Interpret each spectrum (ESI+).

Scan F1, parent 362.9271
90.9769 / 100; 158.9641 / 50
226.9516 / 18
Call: Reads as inorganic or metal-containing ion. Observed at 44 s.

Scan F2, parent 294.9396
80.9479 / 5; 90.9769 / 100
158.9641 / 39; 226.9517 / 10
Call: Reads as inorganic or metal-containing ion. Observed at 45 s.

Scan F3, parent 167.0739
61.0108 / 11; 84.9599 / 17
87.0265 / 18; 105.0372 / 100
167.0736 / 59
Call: [M+H]+ of C6H14O3S; best candidate, uncertain: 2-[2-(2-hydroxyethylsulfanyl)ethoxy]ethanol, OCCOCCSCCO. Observed at 46 s.
Ranked candidates for C6H14O3S [M+H]+: 2-[2-(2-hydroxyethylsulfanyl)ethoxy]ethanol, OCCOCCSCCO (70%) | not listed (30%)
Peaks: 61.0108 C2H5S+ | 87.0265 C4H7S+ loss of C2H8O3 | 105.0372 C4H9OS+ loss of C2H6O2 | 167.0736 C6H15O3S+ (precursor)

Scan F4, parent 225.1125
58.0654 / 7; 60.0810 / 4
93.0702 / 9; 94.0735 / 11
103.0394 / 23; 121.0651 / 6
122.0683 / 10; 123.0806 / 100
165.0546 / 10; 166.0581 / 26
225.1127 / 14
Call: Best ion formula, uncertain: C12H17O4+. Observed at 119 s.
Peaks: 93.0702 C7H9+ | 103.0394 C4H7O3+ | 121.0651 C8H9O+ | 165.0546 C9H9O3+ loss of C3H8O | 225.1127 C12H17O4+ (precursor)

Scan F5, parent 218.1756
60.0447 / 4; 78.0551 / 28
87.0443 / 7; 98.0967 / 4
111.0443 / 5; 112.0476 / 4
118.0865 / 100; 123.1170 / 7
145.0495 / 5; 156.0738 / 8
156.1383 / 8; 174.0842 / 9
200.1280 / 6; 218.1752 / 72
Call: C11H24NO3+; most likely C11H23NO3 as [M+H]+. No structure assigned. Observed at 122 s.
Peaks: 60.0447 C2H6NO+ | 78.0551 C2H8NO2+ | 87.0443 C4H7O2+ | 98.0967 C6H12N+ | 111.0443 C6H7O2+ | 118.0865 C5H12NO2+ | 123.1170 C9H15+ loss of C2H9NO3 | 156.1383 C9H18NO+ loss of C2H6O2 | 218.1752 C11H24NO3+ (precursor)

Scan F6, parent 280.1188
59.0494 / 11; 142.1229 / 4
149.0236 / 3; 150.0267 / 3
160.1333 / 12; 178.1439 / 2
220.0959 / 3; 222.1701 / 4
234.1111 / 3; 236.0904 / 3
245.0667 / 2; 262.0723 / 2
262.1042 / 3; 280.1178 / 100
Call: Best ion formula, uncertain: C14H18NO5+. Observed at 126 s.

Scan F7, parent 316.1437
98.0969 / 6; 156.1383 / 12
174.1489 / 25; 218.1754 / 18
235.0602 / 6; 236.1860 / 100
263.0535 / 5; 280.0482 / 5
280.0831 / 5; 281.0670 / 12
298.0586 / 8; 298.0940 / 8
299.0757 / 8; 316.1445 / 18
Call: Best ion formula, uncertain: C11H26NO7S+. Likely class: Organic sulfuric acids and derivatives. Observed at 128 s.
Ranked candidates for C11H25NO7S [M+H]+: CC(O)CN(CC(C)O)CC(C)OCCOS(=O)(=O)O (in silico) (12%) | not listed (88%)
Peaks: 98.0969 C6H12N+ | 156.1383 C9H18NO+ | 174.1489 C9H20NO2+ | 218.1754 C11H24NO3+ loss of H2O4S | 236.1860 C11H26NO4+ loss of SO3 | 316.1445 C11H26NO7S+ (precursor)

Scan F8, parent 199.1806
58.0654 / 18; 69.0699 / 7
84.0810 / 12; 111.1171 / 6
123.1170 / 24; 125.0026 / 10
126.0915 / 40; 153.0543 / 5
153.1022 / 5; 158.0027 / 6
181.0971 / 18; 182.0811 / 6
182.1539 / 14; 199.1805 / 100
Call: Tentatively N-(2,2,6,6-tetramethylpiperidin-4-yl)acetamide, CC(=O)NC1CC(C)(C)NC(C)(C)C1 or a related isomer (C11H22N2O, [M+H]+). Observed at 129 s.
Ranked candidates for C11H22N2O [M+H]+: N-(2,2,6,6-tetramethylpiperidin-4-yl)acetamide, CC(=O)NC1CC(C)(C)NC(C)(C)C1 (29%) | not listed (71%)
Peaks: 58.0654 C3H8N+ | 69.0699 C5H9+ | 84.0810 C5H10N+ | 111.1171 C8H15+ loss of C3H8N2O | 123.1170 C9H15+ loss of C2H8N2O | 126.0915 C7H12NO+ loss of C4H11N | 182.1539 C11H20NO+ loss of NH3 | 199.1805 C11H23N2O+ (precursor)

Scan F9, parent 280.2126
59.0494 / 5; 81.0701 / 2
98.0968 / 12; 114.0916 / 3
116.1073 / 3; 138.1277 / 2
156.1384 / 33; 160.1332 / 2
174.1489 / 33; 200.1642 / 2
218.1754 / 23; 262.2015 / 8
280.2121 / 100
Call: C13H30NO5+; most likely C13H29NO5 as [M+H]+. No structure assigned. Observed at 134 s.
Peaks: 59.0494 C3H7O+ | 81.0701 C6H9+ | 98.0968 C6H12N+ | 114.0916 C6H12NO+ | 116.1073 C6H14NO+ | 138.1277 C9H16N+ | 160.1332 C8H18NO2+ | 174.1489 C9H20NO2+ | 200.1642 C11H22NO2+ loss of C2H8O3 | 218.1754 C11H24NO3+ loss of C2H6O2 | 262.2015 C13H28NO4+ loss of H2O | 280.2121 C13H30NO5+ (precursor)

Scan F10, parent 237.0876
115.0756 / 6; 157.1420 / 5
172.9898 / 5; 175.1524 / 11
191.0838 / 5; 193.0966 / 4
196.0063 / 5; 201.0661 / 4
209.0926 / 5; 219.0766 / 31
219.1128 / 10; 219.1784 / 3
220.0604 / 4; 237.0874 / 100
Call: Ion formula C11H13N2O4+; adduct and structure open. Observed at 136 s.

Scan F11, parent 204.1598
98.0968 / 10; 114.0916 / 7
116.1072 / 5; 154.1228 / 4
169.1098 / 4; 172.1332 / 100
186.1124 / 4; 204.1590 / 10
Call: C10H22NO3+; most likely C10H21NO3 as [M+H]+. No structure assigned. Observed at 138 s.
Peaks: 98.0968 C6H12N+ | 114.0916 C6H12NO+ loss of C4H10O2 | 116.1072 C6H14NO+ loss of C4H8O2 | 154.1228 C9H16NO+ loss of CH6O2 | 172.1332 C9H18NO2+ loss of CH4O | 204.1590 C10H22NO3+ (precursor)

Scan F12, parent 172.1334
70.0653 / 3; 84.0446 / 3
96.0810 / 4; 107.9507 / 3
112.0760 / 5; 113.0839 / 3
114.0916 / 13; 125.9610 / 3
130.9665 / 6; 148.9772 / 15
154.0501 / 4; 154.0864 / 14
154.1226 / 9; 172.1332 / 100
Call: Ion formula C9H18NO2+; adduct and structure open. Observed at 140 s.
Peaks: 70.0653 C4H8N+ | 84.0446 C4H6NO+ loss of C5H12O | 96.0810 C6H10N+ loss of C3H8O2 | 112.0760 C6H10NO+ loss of C3H8O | 114.0916 C6H12NO+ loss of C3H6O | 154.1226 C9H16NO+ loss of H2O | 172.1332 C9H18NO2+ (precursor)

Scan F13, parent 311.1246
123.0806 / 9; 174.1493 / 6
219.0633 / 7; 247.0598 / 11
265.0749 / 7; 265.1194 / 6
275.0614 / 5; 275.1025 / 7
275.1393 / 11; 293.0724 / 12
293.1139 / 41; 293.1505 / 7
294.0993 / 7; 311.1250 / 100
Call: Best ion formula, uncertain: C14H19N2O6+. Observed at 144 s.
Peaks: 247.0598 C13H11O5+ loss of CH8N2O | 265.1194 C13H17N2O4+ loss of CH2O2 | 275.1025 C14H15N2O4+ loss of 2 H2O | 293.1139 C14H17N2O5+ loss of H2O | 294.0993 C14H16NO6+ loss of NH3 | 311.1250 C14H19N2O6+ (precursor)

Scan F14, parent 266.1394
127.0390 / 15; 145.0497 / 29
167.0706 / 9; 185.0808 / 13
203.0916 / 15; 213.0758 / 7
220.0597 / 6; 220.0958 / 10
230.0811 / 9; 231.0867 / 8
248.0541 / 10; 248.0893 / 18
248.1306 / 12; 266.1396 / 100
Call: Best ion formula, uncertain: C14H20NO4+. Observed at 147 s.
Peaks: 127.0390 C6H7O3+ | 145.0497 C6H9O4+ | 167.0706 C9H11O3+ loss of C5H9NO | 185.0808 C9H13O4+ loss of C5H7N | 220.0958 C12H14NO3+ loss of C2H6O | 266.1396 C14H20NO4+ (precursor)

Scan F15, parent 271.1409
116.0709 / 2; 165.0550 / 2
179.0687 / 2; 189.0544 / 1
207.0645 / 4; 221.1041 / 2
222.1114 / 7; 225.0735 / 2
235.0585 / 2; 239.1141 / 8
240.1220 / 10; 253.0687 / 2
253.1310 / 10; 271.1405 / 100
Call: C11H19N4O4+; most likely C11H18N4O4 as [M+H]+. No structure assigned. Observed at 151 s.
Peaks: 116.0709 C5H10NO2+ | 165.0550 C9H9O3+ | 179.0687 C8H9N3O2+• | 189.0544 C9H7N3O2+• | 207.0645 C9H9N3O3+• | 221.1041 C10H13N4O2+ loss of CH6O2 | 222.1114 C10H14N4O2+• | 225.0735 C9H11N3O4+• | 239.1141 C10H15N4O3+ loss of CH4O | 240.1220 C10H16N4O3+• | 253.1310 C11H17N4O3+ loss of H2O | 271.1405 C11H19N4O4+ (precursor)

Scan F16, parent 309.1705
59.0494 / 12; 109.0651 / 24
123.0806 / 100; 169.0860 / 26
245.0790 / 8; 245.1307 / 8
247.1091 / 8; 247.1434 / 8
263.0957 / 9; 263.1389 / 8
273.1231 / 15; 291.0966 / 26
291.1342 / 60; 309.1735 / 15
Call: Best ion formula, uncertain: C17H25O5+. Observed at 161 s.
Peaks: 59.0494 C3H7O+ | 109.0651 C7H9O+ | 169.0860 C9H13O3+ | 309.1735 C17H25O5+ (precursor)

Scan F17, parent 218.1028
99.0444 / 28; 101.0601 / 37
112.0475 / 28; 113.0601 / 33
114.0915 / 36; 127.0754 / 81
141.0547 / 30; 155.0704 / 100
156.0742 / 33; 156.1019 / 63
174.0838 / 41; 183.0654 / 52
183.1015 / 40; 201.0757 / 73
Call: C9H16NO5+; most likely C9H15NO5 as [M+H]+. No structure assigned. Observed at 164 s.
Peaks: 99.0444 C5H7O2+ | 101.0601 C5H9O2+ | 113.0601 C6H9O2+ | 114.0915 C6H12NO+ | 127.0754 C7H11O2+ loss of C2H5NO3 | 141.0547 C7H9O3+ loss of C2H7NO2 | 155.0704 C8H11O3+ loss of CH5NO2 | 156.1019 C8H14NO2+ loss of CH2O3 | 183.0654 C9H11O4+ loss of H2O + NH3 | 201.0757 C9H13O5+ loss of NH3

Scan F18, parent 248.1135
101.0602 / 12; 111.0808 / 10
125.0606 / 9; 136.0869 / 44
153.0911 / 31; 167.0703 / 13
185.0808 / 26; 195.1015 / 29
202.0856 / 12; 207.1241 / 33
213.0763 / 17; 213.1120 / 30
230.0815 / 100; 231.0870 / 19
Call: Best ion formula, uncertain: C10H18NO6+. A better scan would help confirm this. Observed at 168 s.

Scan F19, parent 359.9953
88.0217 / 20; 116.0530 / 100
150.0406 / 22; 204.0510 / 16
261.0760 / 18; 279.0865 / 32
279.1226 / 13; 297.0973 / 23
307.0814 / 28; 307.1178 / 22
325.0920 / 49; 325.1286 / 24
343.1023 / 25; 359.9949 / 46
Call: Formula: undetermined. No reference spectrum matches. Observed at 183 s.

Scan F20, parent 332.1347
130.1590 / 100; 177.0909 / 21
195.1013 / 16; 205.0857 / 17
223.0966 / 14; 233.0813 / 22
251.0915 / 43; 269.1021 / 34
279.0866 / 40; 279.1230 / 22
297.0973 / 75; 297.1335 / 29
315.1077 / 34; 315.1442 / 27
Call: C14H22NO8+; most likely C14H18O8 as [M+NH4]+. No structure assigned. Observed at 183 s.
Peaks: 177.0909 C11H13O2+ | 195.1013 C11H15O3+ | 205.0857 C12H13O3+ | 223.0966 C12H15O4+ | 233.0813 C13H13O4+ loss of CH9NO4 | 251.0915 C13H15O5+ loss of CH7NO3 | 269.1021 C13H17O6+ loss of CH5NO2 | 279.0866 C14H15O6+ loss of 2 H2O + NH3 | 297.0973 C14H17O7+ loss of H2O + NH3 | 315.1077 C14H19O8+ loss of NH3

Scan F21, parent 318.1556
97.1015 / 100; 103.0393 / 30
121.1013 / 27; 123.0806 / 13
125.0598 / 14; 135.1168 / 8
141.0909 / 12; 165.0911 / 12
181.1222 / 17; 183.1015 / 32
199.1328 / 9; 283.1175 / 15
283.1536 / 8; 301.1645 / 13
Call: C14H24NO7+; most likely C14H20O7 as [M+NH4]+. No structure assigned. Observed at 196 s.
Peaks: 97.1015 C7H13+ | 103.0393 C4H7O3+ | 121.1013 C9H13+ | 125.0598 C7H9O2+ | 135.1168 C10H15+ | 141.0909 C8H13O2+ | 165.0911 C10H13O2+ | 181.1222 C11H17O2+ | 183.1015 C10H15O3+ | 199.1328 C11H19O3+ | 283.1175 C14H19O6+ loss of H2O + NH3

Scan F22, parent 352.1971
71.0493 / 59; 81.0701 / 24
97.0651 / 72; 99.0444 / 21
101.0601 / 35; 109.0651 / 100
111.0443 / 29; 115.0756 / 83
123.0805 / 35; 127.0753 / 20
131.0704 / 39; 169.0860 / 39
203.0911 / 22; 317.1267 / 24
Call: Best ion formula, uncertain: C15H30NO8+. This ion alone may not settle the call. Observed at 213 s.
Peaks: 71.0493 C4H7O+ | 81.0701 C6H9+ | 97.0651 C6H9O+ | 99.0444 C5H7O2+ | 101.0601 C5H9O2+ | 109.0651 C7H9O+ | 111.0443 C6H7O2+ | 115.0756 C6H11O2+ | 127.0753 C7H11O2+ | 131.0704 C6H11O3+ | 169.0860 C9H13O3+ | 203.0911 C9H15O5+

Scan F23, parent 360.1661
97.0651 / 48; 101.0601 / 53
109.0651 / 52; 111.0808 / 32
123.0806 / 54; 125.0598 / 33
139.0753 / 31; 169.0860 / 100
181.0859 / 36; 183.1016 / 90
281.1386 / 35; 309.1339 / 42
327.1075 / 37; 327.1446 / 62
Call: Best ion formula, uncertain: C16H26NO8+. Observed at 216 s.
Peaks: 97.0651 C6H9O+ | 101.0601 C5H9O2+ | 109.0651 C7H9O+ | 111.0808 C7H11O+ | 125.0598 C7H9O2+ | 139.0753 C8H11O2+ | 169.0860 C9H13O3+ | 181.0859 C10H13O3+ | 183.1016 C10H15O3+ | 281.1386 C15H21O5+ loss of CH5NO3

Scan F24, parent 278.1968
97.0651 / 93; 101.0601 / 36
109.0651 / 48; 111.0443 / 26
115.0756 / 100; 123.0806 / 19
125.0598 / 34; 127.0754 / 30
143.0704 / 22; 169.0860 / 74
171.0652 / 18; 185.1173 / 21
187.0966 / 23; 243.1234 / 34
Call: C13H28NO5+; most likely C13H24O5 as [M+NH4]+. No structure assigned. Observed at 222 s.
Peaks: 97.0651 C6H9O+ | 101.0601 C5H9O2+ | 109.0651 C7H9O+ | 111.0443 C6H7O2+ | 115.0756 C6H11O2+ | 125.0598 C7H9O2+ | 127.0754 C7H11O2+ | 143.0704 C7H11O3+ | 185.1173 C10H17O3+ loss of C3H11NO2

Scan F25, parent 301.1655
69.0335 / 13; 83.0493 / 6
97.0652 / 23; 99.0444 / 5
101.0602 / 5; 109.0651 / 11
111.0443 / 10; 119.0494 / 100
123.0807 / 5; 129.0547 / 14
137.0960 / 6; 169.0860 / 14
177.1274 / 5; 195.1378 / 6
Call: Ion formula C15H25O6+; adduct and structure open. A better scan would help confirm this. Observed at 225 s.
Peaks: 69.0335 C4H5O+ | 83.0493 C5H7O+ | 97.0652 C6H9O+ | 99.0444 C5H7O2+ | 101.0602 C5H9O2+ | 109.0651 C7H9O+ | 111.0443 C6H7O2+ | 119.0494 C8H7O+ | 129.0547 C6H9O3+ | 137.0960 C9H13O+ | 169.0860 C9H13O3+ | 177.1274 C12H17O+ | 195.1378 C12H19O2+

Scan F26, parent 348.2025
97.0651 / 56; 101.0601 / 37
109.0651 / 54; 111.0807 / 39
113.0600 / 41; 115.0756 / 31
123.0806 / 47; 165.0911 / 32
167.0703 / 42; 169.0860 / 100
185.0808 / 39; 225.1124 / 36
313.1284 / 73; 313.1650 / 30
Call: C16H30NO7+; most likely C16H26O7 as [M+NH4]+. No structure assigned. A better scan would help confirm this. Observed at 237 s.
Peaks: 97.0651 C6H9O+ | 101.0601 C5H9O2+ | 109.0651 C7H9O+ | 111.0807 C7H11O+ | 113.0600 C6H9O2+ | 115.0756 C6H11O2+ | 165.0911 C10H13O2+ | 167.0703 C9H11O3+ | 169.0860 C9H13O3+ | 185.0808 C9H13O4+ | 313.1650 C16H25O6+ loss of H2O + NH3

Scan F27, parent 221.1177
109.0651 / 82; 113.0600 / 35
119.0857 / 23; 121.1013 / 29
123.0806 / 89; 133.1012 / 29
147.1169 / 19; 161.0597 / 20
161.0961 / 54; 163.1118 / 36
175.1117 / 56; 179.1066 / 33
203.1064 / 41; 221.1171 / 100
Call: Ion formula C13H17O3+; adduct and structure open. A better scan would help confirm this. Observed at 273 s.
Peaks: 109.0651 C7H9O+ | 113.0600 C6H9O2+ | 119.0857 C9H11+ | 121.1013 C9H13+ | 133.1012 C10H13+ loss of C3H4O3 | 147.1169 C11H15+ loss of C2H2O3 | 161.0597 C10H9O2+ loss of C3H8O | 161.0961 C11H13O+ loss of C2H4O2 | 163.1118 C11H15O+ loss of C2H2O2 | 175.1117 C12H15O+ loss of CH2O2 | 179.1066 C11H15O2+ loss of C2H2O | 203.1064 C13H15O2+ loss of H2O | 221.1171 C13H17O3+ (precursor)

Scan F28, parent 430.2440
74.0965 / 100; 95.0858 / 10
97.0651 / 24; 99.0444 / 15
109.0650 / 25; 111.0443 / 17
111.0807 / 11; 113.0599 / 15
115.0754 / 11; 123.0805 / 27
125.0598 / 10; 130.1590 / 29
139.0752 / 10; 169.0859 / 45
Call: Best ion formula, uncertain: C21H36NO8+. Observed at 303 s.
Peaks: 95.0858 C7H11+ | 97.0651 C6H9O+ | 99.0444 C5H7O2+ | 109.0650 C7H9O+ | 111.0443 C6H7O2+ | 111.0807 C7H11O+ | 113.0599 C6H9O2+ | 115.0754 C6H11O2+ | 125.0598 C7H9O2+ | 139.0752 C8H11O2+ | 169.0859 C9H13O3+

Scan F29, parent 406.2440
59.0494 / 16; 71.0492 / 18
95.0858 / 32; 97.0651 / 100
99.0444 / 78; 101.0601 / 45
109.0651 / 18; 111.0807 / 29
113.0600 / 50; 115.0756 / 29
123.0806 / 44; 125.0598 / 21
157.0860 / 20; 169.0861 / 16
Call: C19H36NO8+; most likely C19H32O8 as [M+NH4]+. No structure assigned. Observed at 305 s.
Peaks: 59.0494 C3H7O+ | 71.0492 C4H7O+ | 95.0858 C7H11+ | 97.0651 C6H9O+ | 99.0444 C5H7O2+ | 101.0601 C5H9O2+ | 109.0651 C7H9O+ | 111.0807 C7H11O+ | 113.0600 C6H9O2+ | 115.0756 C6H11O2+ | 125.0598 C7H9O2+ | 157.0860 C8H13O3+ | 169.0861 C9H13O3+

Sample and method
Source given for the study: Cyanobacteria
MS platform: Q Exactive
Study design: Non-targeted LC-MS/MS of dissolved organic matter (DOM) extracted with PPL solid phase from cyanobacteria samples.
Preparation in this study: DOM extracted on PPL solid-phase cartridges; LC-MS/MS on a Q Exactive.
Extract: PPL solid phase extraction
Material: dissolved organic matter PPL extract
Data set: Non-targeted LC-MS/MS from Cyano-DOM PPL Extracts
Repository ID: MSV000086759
